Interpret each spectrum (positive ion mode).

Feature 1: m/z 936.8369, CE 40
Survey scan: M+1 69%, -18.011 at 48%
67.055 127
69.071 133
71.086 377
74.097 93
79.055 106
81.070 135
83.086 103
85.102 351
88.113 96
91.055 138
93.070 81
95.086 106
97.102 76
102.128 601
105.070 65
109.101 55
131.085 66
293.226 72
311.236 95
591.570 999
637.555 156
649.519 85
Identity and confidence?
Tentative composition C61H110NO5+. Confidence 0.78. Retention time: 16.6 min.
Peak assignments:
- 67.055 = C5H7+
- 69.071 = C5H9+
- 71.086 = C5H11+
- 79.055 = C6H7+
- 81.070 = C6H9+
- 83.086 = C6H11+
- 85.102 = C6H13+
- 91.055 = C7H7+
- 93.070 = C7H9+
- 95.086 = C7H11+
- 97.102 = C7H13+
- 105.070 = C8H9+
- 109.101 = C8H13+
- 131.085 = C10H11+
- 293.226 = C22H29+
- 591.570 = C39H75O3+
- 637.555 = C43H73O3+

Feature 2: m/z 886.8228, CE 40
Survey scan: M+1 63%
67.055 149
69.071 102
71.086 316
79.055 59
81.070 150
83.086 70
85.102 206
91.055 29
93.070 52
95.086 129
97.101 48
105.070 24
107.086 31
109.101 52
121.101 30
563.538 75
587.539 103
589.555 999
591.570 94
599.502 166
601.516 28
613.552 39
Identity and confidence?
Tentative composition C57H108NO5+. Retention time: 16.6 min.
Peak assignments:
- 67.055 = C5H7+
- 69.071 = C5H9+
- 71.086 = C5H11+
- 79.055 = C6H7+
- 81.070 = C6H9+
- 83.086 = C6H11+
- 85.102 = C6H13+
- 93.070 = C7H9+
- 95.086 = C7H11+
- 97.101 = C7H13+
- 109.101 = C8H13+
- 563.538 = C37H71O3+
- 587.539 = C39H71O3+
- 589.555 = C39H73O3+
- 591.570 = C39H75O3+

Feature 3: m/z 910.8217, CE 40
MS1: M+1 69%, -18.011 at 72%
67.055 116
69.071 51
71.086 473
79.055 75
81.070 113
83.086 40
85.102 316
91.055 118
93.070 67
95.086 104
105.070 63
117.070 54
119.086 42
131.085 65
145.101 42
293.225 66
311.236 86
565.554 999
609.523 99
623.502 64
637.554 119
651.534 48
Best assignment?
Tentative composition C59H108NO5+. Retention time: 16.6 min.
Peak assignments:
- 67.055 = C5H7+
- 69.071 = C5H9+
- 71.086 = C5H11+
- 79.055 = C6H7+
- 81.070 = C6H9+
- 83.086 = C6H11+
- 85.102 = C6H13+
- 91.055 = C7H7+
- 93.070 = C7H9+
- 95.086 = C7H11+
- 105.070 = C8H9+
- 117.070 = C9H9+
- 119.086 = C9H11+
- 131.085 = C10H11+
- 145.101 = C11H13+
- 311.236 = C22H31O+
- 565.554 = C37H73O3+
- 609.523 = C41H69O3+
- 637.554 = C43H73O3+

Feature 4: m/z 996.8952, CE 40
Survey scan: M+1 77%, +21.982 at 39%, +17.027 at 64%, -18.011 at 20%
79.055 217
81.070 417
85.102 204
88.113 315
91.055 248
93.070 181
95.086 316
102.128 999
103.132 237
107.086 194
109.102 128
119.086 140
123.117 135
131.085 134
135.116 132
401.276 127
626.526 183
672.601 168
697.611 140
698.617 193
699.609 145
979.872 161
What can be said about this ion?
Tentative composition C64H118NO6+. This scan alone may not settle the call. Confidence 0.78. Retention time: 16.6 min.
Peak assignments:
- 79.055 = C6H7+
- 81.070 = C6H9+
- 85.102 = C6H13+
- 91.055 = C7H7+
- 93.070 = C7H9+
- 95.086 = C7H11+
- 107.086 = C8H11+
- 109.102 = C8H13+
- 119.086 = C9H11+
- 123.117 = C9H15+
- 626.526 = C41H70O4+•
- 697.611 = C46H81O4+
- 979.872 = C64H115O6+ loss of NH3

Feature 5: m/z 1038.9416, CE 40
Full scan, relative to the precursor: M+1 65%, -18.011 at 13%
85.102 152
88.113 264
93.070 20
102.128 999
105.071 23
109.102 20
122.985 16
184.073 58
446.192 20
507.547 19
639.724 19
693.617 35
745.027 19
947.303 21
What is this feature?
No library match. Formula: undetermined. Fragments with one fitting formula: 102.128 C6H16N+, 88.113 C5H14N+, 85.102 C6H13+. Retention time: 16.6 min.

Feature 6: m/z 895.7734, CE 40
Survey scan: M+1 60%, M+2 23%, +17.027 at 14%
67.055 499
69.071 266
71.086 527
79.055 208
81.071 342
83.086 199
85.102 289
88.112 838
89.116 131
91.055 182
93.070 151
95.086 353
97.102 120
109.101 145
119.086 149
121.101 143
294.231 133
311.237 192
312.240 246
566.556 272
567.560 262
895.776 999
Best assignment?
Composition C56H104NaO6+; not identified further. Class: Glycerolipids. This ion alone may not settle the call. Confidence 0.98. Retention time: 16.6 min.
Peak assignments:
- 67.055 = C5H7+
- 69.071 = C5H9+
- 71.086 = C5H11+
- 79.055 = C6H7+
- 81.071 = C6H9+
- 83.086 = C6H11+
- 85.102 = C6H13+
- 91.055 = C7H7+
- 93.070 = C7H9+
- 95.086 = C7H11+
- 97.102 = C7H13+
- 109.101 = C8H13+
- 119.086 = C9H11+
- 121.101 = C9H13+
- 895.776 = C56H104NaO6+ precursor

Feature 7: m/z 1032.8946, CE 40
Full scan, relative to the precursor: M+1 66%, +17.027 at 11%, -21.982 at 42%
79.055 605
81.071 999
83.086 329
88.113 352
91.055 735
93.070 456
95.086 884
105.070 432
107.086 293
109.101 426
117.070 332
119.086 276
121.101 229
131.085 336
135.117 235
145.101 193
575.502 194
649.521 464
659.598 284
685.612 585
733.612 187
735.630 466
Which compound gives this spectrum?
Tentative composition C67H118NO6+. Confidence 0.89. Retention time: 16.6 min.
Peak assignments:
- 79.055 = C6H7+
- 81.071 = C6H9+
- 83.086 = C6H11+
- 91.055 = C7H7+
- 93.070 = C7H9+
- 95.086 = C7H11+
- 105.070 = C8H9+
- 107.086 = C8H11+
- 109.101 = C8H13+
- 117.070 = C9H9+
- 119.086 = C9H11+
- 121.101 = C9H13+
- 131.085 = C10H11+
- 135.117 = C10H15+
- 145.101 = C11H13+
- 575.502 = C37H67O4+
- 649.521 = C43H69O4+
- 659.598 = C43H79O4+
- 685.612 = C45H81O4+
- 733.612 = C49H81O4+
- 735.630 = C49H83O4+

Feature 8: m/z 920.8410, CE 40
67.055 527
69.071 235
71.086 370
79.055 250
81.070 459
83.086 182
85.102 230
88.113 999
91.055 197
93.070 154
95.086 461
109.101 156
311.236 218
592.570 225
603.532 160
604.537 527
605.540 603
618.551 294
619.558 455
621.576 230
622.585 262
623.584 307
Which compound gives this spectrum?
Composition C58H112NO6+; not identified further. Class: Glycerolipids. What was isolated is the M+2 isotope of that ion. Confidence 0.91. The spectrum may be mixed. Retention time: 16.6 min.

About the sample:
Organism or sample type: Mus musculus
Acquired on: Thermo Q Exactive Plus Orbitrap
Genotype: Fgf21 floxed control (wild type)
Treatment: sham surgery (control)
Method: positive ion mode, reversed phase C18
Time: 2 weeks post-surgery
Material: heart
Run details: sample source: Heart
Dataset: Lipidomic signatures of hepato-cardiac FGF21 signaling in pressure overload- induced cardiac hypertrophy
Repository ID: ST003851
